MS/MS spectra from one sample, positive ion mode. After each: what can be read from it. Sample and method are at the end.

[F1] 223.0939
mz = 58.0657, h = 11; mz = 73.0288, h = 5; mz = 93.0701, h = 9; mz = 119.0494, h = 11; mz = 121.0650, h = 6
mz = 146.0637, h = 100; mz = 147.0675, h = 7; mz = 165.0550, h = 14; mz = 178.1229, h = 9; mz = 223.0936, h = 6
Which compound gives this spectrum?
The ion is C10H16NaO4+. Another ion of the same compound would help confirm this. Much of the strong signal is not assigned to this ion. Retention time: 0.9 min.

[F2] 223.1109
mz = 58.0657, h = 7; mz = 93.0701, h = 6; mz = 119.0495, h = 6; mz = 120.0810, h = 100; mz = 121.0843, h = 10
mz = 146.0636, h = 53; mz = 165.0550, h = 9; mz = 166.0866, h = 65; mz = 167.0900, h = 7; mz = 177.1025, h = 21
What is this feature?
Fragments with one fitting formula: 93.0701 C7H9+, 58.0657 C3H8N+. Retention time: 0.9 min.

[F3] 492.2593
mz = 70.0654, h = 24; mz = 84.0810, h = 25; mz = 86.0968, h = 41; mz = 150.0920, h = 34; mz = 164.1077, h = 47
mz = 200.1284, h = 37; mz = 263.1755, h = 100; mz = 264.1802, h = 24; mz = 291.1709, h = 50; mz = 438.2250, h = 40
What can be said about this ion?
Fragments with one fitting formula: 164.1077 C10H14NO+, 150.0920 C9H12NO+, 86.0968 C5H12N+, 84.0810 C5H10N+, 70.0654 C4H8N+. Retention time: 1.1 min.

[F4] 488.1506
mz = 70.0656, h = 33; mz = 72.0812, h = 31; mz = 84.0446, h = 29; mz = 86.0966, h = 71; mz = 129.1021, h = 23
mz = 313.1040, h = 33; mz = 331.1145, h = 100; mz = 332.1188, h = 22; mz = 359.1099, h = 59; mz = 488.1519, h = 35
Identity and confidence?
Ion formula probably C20H22N7O8+. Retention time: 1.1 min.
Annotated peaks: 70.0656 C4H8N+ | 72.0812 C4H10N+ | 84.0446 C4H6NO+ | 86.0966 C5H12N+ | 129.1021 C6H13N2O+ | 359.1099 C15H15N6O5+ | 488.1519 precursor

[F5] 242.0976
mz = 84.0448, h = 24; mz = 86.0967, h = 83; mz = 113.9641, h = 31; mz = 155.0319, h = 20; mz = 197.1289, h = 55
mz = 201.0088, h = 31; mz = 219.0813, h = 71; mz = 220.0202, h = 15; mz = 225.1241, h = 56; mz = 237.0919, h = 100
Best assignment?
Fragments with one fitting formula: 86.0967 C5H12N+, 84.0448 C4H6NO+. Retention time: 1.2 min.

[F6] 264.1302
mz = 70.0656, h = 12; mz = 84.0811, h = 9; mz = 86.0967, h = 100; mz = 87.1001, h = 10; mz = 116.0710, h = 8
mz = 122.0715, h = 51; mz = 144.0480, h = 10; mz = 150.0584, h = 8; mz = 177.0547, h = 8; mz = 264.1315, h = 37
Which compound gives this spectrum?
Fragments with one fitting formula: 86.0967 C5H12N+. Retention time: 1.2 min.

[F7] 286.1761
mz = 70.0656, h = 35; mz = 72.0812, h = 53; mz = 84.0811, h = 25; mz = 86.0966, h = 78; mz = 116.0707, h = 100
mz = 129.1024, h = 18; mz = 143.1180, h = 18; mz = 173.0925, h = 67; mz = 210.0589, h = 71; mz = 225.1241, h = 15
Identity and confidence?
Ion formula probably C13H24N3O4+. This scan alone may not settle the call. Retention time: 1.3 min.
Annotated peaks: 70.0656 C4H8N+ | 72.0812 C4H10N+ | 84.0811 C5H10N+ | 86.0966 C5H12N+ | 116.0707 C5H10NO2+ | 129.1024 C6H13N2O+ | 143.1180 C7H15N2O+ | 173.0925 C7H13N2O3+ | 225.1241 C11H17N2O3+ (loss of C2H7NO)

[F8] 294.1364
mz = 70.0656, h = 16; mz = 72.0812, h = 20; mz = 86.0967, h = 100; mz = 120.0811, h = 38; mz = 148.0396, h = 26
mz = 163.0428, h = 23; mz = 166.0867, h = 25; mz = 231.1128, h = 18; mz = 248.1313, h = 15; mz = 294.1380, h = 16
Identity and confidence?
Ranked ion formulas (unconfirmed): C12H24NO5S+ (score 0.80, explains 83%). If right, neutral C12H23NO5S, [M+H]+. If C12H24NO5S+: peaks explained: 248.1313 C11H22NO3S+, 166.0867 C9H12NO2+, 163.0428 C6H11O3S+, 148.0396 C8H6NO2+, 120.0811 C8H10N+, 86.0967 C5H12N+, 72.0812 C4H10N+, 70.0656 C4H8N+. Mass differences fit CH2O2 to 248.1313. Retention time: 1.3 min.

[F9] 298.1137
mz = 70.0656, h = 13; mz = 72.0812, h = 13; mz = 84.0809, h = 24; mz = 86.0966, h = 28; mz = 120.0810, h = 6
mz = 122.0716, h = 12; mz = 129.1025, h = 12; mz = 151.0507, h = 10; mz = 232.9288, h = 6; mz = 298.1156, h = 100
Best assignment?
Fragments with one fitting formula: 86.0966 C5H12N+, 84.0809 C5H10N+, 72.0812 C4H10N+, 70.0656 C4H8N+. Retention time: 1.3 min.

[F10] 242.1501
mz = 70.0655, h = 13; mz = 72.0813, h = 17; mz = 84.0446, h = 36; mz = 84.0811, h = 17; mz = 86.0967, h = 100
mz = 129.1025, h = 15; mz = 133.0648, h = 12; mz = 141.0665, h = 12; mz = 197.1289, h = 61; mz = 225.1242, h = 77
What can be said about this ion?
[M+H]+ of C11H19N3O3; a weak lead is CC(C)CC1NC(=O)C(CCC(N)=O)NC1=O or something close to it. Likely class: Carboxylic acids and derivatives. Retention time: 1.3 min.
Annotated peaks: 70.0655 C4H8N+ | 72.0813 C4H10N+ | 84.0446 C4H6NO+ | 84.0811 C5H10N+ | 86.0967 C5H12N+ | 129.1025 C6H13N2O+ | 133.0648 C9H9O+ | 141.0665 C6H9N2O2+ | 197.1289 C10H17N2O2+ (loss of CH3NO) | 225.1242 C11H17N2O3+ (loss of NH3)
Ranked candidates for C11H19N3O3 [M+H]+: CC(C)CC1NC(=O)C(CCC(N)=O)NC1=O: 60% | 3-(5-butan-2-yl-3,6-dioxopiperazin-2-yl)propanamide, CCC(C)C1NC(=O)C(CCC(N)=O)NC1=O (in silico): 3% | other: 37%

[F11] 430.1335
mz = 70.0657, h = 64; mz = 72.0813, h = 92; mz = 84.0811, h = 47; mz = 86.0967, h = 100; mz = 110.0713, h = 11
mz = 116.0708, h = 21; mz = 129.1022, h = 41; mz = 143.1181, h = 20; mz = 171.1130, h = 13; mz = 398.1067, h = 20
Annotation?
Likely formula C16H25NO11 ([M+Na]+, ion C16H25NNaO11+). Another ion of the same compound would help confirm this. Retention time: 1.4 min.
Annotated peaks: 70.0657 C4H8N+ | 72.0813 C4H10N+ | 84.0811 C5H10N+ | 86.0967 C5H12N+ | 116.0708 C5H10NO2+ | 398.1067 C15H21NNaO10+ (loss of CH4O)

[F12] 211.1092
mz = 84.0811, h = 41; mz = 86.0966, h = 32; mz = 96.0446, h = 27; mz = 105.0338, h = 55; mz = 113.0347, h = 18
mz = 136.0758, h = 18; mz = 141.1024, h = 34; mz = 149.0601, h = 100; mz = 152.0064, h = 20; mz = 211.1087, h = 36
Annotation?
Ion formula probably C10H15N2O3+. This scan alone may not settle the call. Retention time: 1.4 min.
Annotated peaks: 84.0811 C5H10N+ | 86.0966 C5H12N+ | 96.0446 C5H6NO+ | 105.0338 C7H5O+ | 113.0347 C4H5N2O2+ (loss of C6H10O) | 136.0758 C8H10NO+ (loss of C2H5NO2) | 141.1024 C7H13N2O+ (loss of C3H2O2) | 149.0601 C9H9O2+ (loss of CH6N2O) | 211.1087 precursor

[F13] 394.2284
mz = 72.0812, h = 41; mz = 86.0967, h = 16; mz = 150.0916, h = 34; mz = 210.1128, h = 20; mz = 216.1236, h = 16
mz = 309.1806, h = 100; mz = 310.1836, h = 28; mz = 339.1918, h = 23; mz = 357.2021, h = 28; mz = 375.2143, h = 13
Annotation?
Fragments with one fitting formula: 86.0967 C5H12N+, 72.0812 C4H10N+. Retention time: 1.4 min.

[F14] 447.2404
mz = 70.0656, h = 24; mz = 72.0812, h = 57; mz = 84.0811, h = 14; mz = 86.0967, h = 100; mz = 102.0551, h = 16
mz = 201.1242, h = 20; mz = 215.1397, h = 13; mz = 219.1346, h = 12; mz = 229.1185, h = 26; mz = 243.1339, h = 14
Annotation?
Ion formula probably C18H35N6O5S+. This spectrum alone may not be enough to confirm it. Retention time: 1.4 min.
Annotated peaks: 70.0656 C4H8N+ | 72.0812 C4H10N+ | 84.0811 C5H10N+ | 86.0967 C5H12N+ | 102.0551 C4H8NO2+ | 201.1242 C9H17N2O3+ | 215.1397 C10H19N2O3+

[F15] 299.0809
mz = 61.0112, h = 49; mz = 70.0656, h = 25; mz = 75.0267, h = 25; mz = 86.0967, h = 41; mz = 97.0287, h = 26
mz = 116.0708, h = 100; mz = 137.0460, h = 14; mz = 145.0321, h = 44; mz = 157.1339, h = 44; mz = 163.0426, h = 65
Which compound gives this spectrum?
[M+H]+ of C11H14N4O4S; best candidate, uncertain: 5'-Methylthioinosine, CSCC1OC(n2cnc3c(=O)[nH]cnc32)C(O)C1O. Likely class: 5'-deoxyribonucleosides. Retention time: 1.5 min.
Annotated peaks: 61.0112 C2H5S+ | 70.0656 C4H8N+ | 75.0267 C3H7S+ | 86.0967 C5H12N+ | 97.0287 C5H5O2+ | 116.0708 C5H10NO2+ | 137.0460 C5H5N4O+ | 145.0321 C6H9O2S+ | 163.0426 C6H11O3S+
Ranked candidates for C11H14N4O4S [M+H]+: 5'-Methylthioinosine, CSCC1OC(n2cnc3c(=O)[nH]cnc32)C(O)C1O: 68% | CSC1OC(Cn2cnc3c(=O)[nH]cnc32)C(O)C1O: 6% | other: 26%

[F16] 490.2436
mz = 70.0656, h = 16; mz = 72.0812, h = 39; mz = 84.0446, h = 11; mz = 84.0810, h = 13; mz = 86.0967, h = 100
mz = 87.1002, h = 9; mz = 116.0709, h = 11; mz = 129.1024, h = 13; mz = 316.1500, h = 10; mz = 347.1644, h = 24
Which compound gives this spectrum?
Fragments with one fitting formula: 116.0709 C5H10NO2+, 86.0967 C5H12N+, 84.0810 C5H10N+, 84.0446 C4H6NO+, 72.0812 C4H10N+, 70.0656 C4H8N+. Retention time: 1.5 min.

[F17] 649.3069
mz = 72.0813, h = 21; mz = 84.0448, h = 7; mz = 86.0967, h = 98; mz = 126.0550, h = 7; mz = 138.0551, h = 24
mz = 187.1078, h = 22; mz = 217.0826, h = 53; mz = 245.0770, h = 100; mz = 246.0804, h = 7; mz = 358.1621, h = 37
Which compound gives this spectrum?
Likely formula C26H44N6O13 ([M+H]+, ion C26H45N6O13+). Likely class: Polypeptides. Retention time: 1.5 min.
Annotated peaks: 72.0813 C4H10N+ | 84.0448 C4H6NO+ | 86.0967 C5H12N+ | 126.0550 C6H8NO2+ | 138.0551 C7H8NO2+ | 187.1078 C8H15N2O3+ | 358.1621 C15H24N3O7+

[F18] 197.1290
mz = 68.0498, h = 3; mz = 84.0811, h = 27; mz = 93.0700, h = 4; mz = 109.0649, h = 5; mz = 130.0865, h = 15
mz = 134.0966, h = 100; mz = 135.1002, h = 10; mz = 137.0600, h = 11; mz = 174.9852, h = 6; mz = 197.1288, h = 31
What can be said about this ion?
[M+H]+ of C10H16N2O2; best candidate, uncertain: alpha-Amino-1H-pyrrole-1-hexanoic acid, NC(CCCCn1cccc1)C(=O)O. Likely class: Carboxylic acids and derivatives. Retention time: 1.5 min.
Annotated peaks: 84.0811 C5H10N+ | 109.0649 C7H9O+ (loss of C3H8N2O) | 130.0865 C6H12NO2+ (loss of C4H5N) | 134.0966 C9H12N+ (loss of CH5NO2) | 137.0600 C8H9O2+ (loss of C2H8N2) | 197.1288 precursor
Ranked candidates for C10H16N2O2 [M+H]+: alpha-Amino-1H-pyrrole-1-hexanoic acid, NC(CCCCn1cccc1)C(=O)O: 61% | Amyclenomycin, NC1C=CC(CCC(N)C(=O)O)C=C1: 6% | other: 33%

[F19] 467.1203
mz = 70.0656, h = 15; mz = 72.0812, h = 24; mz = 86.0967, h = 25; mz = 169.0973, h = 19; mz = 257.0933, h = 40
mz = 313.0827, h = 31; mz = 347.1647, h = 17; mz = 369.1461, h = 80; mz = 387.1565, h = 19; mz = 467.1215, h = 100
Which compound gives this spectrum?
Ion formula probably C15H29N2NaO9PS+. Another ion of the same compound would help confirm this. Retention time: 1.6 min.
Annotated peaks: 70.0656 C4H8N+ | 72.0812 C4H10N+ | 86.0967 C5H12N+ | 169.0973 C8H13N2O2+ | 369.1461 C15H26N2NaO5S+ (loss of H3PO4) | 387.1565 C15H28N2NaO6S+ (loss of HPO3) | 467.1215 precursor

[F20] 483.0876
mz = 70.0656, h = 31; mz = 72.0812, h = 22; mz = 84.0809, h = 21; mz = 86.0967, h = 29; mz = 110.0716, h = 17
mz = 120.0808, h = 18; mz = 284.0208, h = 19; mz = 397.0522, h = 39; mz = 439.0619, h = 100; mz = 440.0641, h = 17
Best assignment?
Ranked ion formulas (unconfirmed): C19H19N2O13+ (score 0.25, explains 95%). Fragments with one fitting formula: 120.0808 C8H10N+, 86.0967 C5H12N+, 84.0809 C5H10N+, 72.0812 C4H10N+, 70.0656 C4H8N+. Retention time: 1.6 min.

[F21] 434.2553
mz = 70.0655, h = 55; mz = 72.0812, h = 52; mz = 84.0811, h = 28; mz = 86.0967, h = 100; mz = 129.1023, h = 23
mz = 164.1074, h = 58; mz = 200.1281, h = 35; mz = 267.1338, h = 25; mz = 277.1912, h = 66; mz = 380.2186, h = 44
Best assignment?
Fragments with one fitting formula: 86.0967 C5H12N+, 84.0811 C5H10N+, 72.0812 C4H10N+, 70.0655 C4H8N+. Retention time: 1.6 min.

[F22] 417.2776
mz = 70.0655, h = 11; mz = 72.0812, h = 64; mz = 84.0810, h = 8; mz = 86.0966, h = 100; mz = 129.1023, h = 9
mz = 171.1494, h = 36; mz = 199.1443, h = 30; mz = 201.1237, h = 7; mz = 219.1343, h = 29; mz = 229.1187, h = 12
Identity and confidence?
Ranked ion formulas (unconfirmed): C21H41N2O4S+ (score 0.18, explains 97%). Fragments with one fitting formula: 86.0966 C5H12N+, 84.0810 C5H10N+, 72.0812 C4H10N+, 70.0655 C4H8N+. Retention time: 1.7 min.

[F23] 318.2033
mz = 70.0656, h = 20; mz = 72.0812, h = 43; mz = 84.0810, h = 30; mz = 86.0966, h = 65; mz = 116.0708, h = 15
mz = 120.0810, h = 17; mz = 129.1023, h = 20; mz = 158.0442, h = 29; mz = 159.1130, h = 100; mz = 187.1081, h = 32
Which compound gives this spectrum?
Likely formula C14H27N3O5 ([M+H]+, ion C14H28N3O5+). This scan alone may not settle the call. Retention time: 1.8 min.
Annotated peaks: 70.0656 C4H8N+ | 72.0812 C4H10N+ | 84.0810 C5H10N+ | 86.0966 C5H12N+ | 116.0708 C5H10NO2+ | 120.0810 C8H10N+ | 129.1023 C6H13N2O+ | 158.0442 C6H8NO4+ | 159.1130 C7H15N2O2+ | 187.1081 C8H15N2O3+

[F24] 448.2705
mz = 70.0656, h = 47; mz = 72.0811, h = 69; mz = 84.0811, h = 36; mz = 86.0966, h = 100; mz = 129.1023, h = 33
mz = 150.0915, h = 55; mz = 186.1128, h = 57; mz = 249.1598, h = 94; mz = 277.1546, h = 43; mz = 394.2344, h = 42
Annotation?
Fragments with one fitting formula: 86.0966 C5H12N+, 84.0811 C5H10N+, 72.0811 C4H10N+, 70.0656 C4H8N+. Retention time: 1.8 min.

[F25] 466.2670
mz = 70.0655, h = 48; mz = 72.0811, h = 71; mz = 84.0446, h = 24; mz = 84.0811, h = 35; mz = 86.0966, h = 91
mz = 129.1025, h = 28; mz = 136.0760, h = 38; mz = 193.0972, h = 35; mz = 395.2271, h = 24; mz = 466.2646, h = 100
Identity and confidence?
Ion formula probably C22H36N5O6+. Another ion of the same compound would help confirm this. Retention time: 1.9 min.
Annotated peaks: 70.0655 C4H8N+ | 72.0811 C4H10N+ | 84.0446 C4H6NO+ | 84.0811 C5H10N+ | 86.0966 C5H12N+ | 129.1025 C6H13N2O+ | 136.0760 C8H10NO+ | 193.0972 C10H13N2O2+ | 395.2271 C19H31N4O5+ (loss of C3H5NO) | 466.2646 precursor

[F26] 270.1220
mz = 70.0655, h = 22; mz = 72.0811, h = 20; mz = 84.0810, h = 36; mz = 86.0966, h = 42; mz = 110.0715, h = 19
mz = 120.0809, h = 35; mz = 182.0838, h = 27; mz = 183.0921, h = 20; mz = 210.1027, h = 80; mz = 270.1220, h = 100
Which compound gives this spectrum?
Ranked ion formulas (unconfirmed): C15H16N3O2+ (score 0.41, explains 86%). Fragments with one fitting formula: 120.0809 C8H10N+, 86.0966 C5H12N+, 84.0810 C5H10N+, 72.0811 C4H10N+, 70.0655 C4H8N+. Retention time: 1.9 min.

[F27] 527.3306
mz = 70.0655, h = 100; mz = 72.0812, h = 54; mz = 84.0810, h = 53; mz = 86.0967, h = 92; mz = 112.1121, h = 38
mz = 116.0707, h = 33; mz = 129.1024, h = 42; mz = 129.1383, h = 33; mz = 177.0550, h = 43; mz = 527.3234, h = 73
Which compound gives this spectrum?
Ranked ion formulas (unconfirmed): C31H47N2O3S+ (score 0.08, explains 96%). Fragments with one fitting formula: 129.1383 C7H17N2+, 116.0707 C5H10NO2+, 112.1121 C7H14N+, 86.0967 C5H12N+, 84.0810 C5H10N+, 72.0812 C4H10N+, 70.0655 C4H8N+. Retention time: 1.9 min.

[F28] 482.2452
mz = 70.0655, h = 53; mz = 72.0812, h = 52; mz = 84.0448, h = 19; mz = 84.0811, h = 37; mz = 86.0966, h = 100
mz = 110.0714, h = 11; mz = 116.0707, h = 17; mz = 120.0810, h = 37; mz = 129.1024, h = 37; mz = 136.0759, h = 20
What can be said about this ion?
Fragments with one fitting formula: 120.0810 C8H10N+, 116.0707 C5H10NO2+, 86.0966 C5H12N+, 84.0811 C5H10N+, 84.0448 C4H6NO+, 72.0812 C4H10N+, 70.0655 C4H8N+. Retention time: 1.9 min.

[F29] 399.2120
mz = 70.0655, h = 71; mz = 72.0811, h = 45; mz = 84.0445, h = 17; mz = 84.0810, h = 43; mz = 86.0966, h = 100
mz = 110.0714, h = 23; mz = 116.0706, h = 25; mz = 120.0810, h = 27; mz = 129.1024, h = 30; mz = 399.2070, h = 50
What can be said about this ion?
Ion formula probably C17H32N2NaO7+. Another ion of the same compound would help confirm this. Retention time: 2.0 min.
Annotated peaks: 70.0655 C4H8N+ | 72.0811 C4H10N+ | 84.0445 C4H6NO+ | 84.0810 C5H10N+ | 86.0966 C5H12N+ | 116.0706 C5H10NO2+ | 120.0810 C8H10N+ | 129.1024 C6H13N2O+ | 399.2070 precursor

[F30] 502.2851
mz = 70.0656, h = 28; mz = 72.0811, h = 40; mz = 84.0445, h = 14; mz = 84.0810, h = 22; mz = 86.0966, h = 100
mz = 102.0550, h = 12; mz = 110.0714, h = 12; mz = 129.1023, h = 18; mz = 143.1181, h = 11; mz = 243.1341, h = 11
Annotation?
Ion formula probably C22H40N5O8+. Retention time: 2.0 min.
Annotated peaks: 70.0656 C4H8N+ | 72.0811 C4H10N+ | 84.0445 C4H6NO+ | 84.0810 C5H10N+ | 86.0966 C5H12N+ | 102.0550 C4H8NO2+ | 110.0714 C5H8N3+ | 129.1023 C6H13N2O+ | 143.1181 C7H15N2O+ | 243.1341 C11H19N2O4+

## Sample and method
Species: Mus musculus
Mass spectrometer: Q Exactive
Strain: C57BL/6N
Method: C18 UHPLC, Q Exactive, positive mode
Material: feces
Data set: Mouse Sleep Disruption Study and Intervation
Keywords: Sleep Disruption
MassIVE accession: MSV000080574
